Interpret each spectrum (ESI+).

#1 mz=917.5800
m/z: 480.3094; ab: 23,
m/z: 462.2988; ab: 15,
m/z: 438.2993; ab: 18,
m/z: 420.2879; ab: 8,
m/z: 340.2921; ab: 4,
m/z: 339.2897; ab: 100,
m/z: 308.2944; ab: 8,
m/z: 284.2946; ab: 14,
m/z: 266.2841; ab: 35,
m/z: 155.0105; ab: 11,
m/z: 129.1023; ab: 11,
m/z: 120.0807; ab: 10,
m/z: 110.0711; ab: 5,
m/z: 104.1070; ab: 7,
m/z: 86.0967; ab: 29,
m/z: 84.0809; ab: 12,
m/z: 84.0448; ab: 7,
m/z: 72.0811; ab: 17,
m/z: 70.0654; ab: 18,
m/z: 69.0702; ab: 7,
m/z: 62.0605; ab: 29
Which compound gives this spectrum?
Fragments with one fitting formula: 129.1023 C6H13N2O+, 120.0807 C8H10N+, 104.1070 C5H14NO+, 86.0967 C5H12N+, 84.0809 C5H10N+, 84.0448 C4H6NO+, 72.0811 C4H10N+, 70.0654 C4H8N+, 69.0702 C5H9+, 62.0605 C2H8NO+. Commonly read as 86.0967 (leucine or isoleucine immonium), 70.0654 (proline immonium), though other structures fit. It comes off at 6.4 min.

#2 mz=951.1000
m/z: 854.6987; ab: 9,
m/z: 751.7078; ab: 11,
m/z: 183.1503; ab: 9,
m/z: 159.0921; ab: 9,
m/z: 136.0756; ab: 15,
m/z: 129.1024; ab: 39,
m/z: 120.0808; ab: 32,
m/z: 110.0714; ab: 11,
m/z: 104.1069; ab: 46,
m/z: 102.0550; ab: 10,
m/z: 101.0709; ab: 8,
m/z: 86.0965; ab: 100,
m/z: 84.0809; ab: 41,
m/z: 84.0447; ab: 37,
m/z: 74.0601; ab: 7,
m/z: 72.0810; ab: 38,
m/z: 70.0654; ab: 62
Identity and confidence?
Fragments with one fitting formula: 159.0921 C10H11N2+, 129.1024 C6H13N2O+, 120.0808 C8H10N+, 110.0714 C5H8N3+, 104.1069 C5H14NO+, 102.0550 C4H8NO2+, 101.0709 C4H9N2O+, 86.0965 C5H12N+, 84.0809 C5H10N+, 84.0447 C4H6NO+, 74.0601 C3H8NO+, 72.0810 C4H10N+, 70.0654 C4H8N+. Commonly read as 120.0808 (phenylalanine immonium), 104.1069 (choline), 86.0965 (leucine or isoleucine immonium), though other structures fit. It comes off at 6.5 min.

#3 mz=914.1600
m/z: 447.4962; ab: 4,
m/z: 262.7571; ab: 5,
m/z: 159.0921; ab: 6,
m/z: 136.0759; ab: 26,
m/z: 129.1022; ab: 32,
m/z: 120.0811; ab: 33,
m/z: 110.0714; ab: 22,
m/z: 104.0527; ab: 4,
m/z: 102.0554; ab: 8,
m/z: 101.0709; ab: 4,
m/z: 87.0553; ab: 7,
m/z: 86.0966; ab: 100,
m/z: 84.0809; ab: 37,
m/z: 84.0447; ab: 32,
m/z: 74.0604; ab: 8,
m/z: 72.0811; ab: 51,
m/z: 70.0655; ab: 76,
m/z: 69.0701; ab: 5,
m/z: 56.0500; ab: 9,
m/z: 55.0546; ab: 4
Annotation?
Fragments with one fitting formula: 159.0921 C10H11N2+, 136.0759 C8H10NO+, 129.1022 C6H13N2O+, 120.0811 C8H10N+, 110.0714 C5H8N3+, 102.0554 C4H8NO2+, 87.0553 C3H7N2O+, 86.0966 C5H12N+, 84.0809 C5H10N+, 84.0447 C4H6NO+, 74.0604 C3H8NO+, 72.0811 C4H10N+, 70.0655 C4H8N+, 56.0500 C3H6N+. Commonly read as 136.0759 (tyrosine immonium), 120.0811 (phenylalanine immonium), 110.0714 (histidine immonium), though other structures fit. It comes off at 11.9 min.

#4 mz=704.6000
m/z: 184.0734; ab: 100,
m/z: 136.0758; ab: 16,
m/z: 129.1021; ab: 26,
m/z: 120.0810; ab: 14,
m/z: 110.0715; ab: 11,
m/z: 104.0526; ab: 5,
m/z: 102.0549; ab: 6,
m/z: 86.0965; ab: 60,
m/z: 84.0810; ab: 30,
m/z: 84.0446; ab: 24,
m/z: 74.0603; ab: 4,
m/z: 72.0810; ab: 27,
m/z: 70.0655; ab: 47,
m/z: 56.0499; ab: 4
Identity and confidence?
Fragments with one fitting formula: 136.0758 C8H10NO+, 120.0810 C8H10N+, 102.0549 C4H8NO2+, 86.0965 C5H12N+, 84.0810 C5H10N+, 84.0446 C4H6NO+, 72.0810 C4H10N+, 70.0655 C4H8N+. Commonly read as 136.0758 (tyrosine immonium), 84.0810 (lysine or pipecolate immonium), 84.0446 (glutamate or glutamine fragment), though other structures fit. It comes off at 12.0 min.

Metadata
Source: Mus musculus
Acquired on: Q Exactive
Study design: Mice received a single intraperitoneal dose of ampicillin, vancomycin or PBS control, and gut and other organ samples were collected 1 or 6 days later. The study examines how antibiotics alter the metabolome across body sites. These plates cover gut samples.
Run details: extract: methanol-water (1:1); method: reverse phase C18, positive ESI, Q Exactive; material: caecum
Dataset: ABX 3D Mouse Plates 1-16
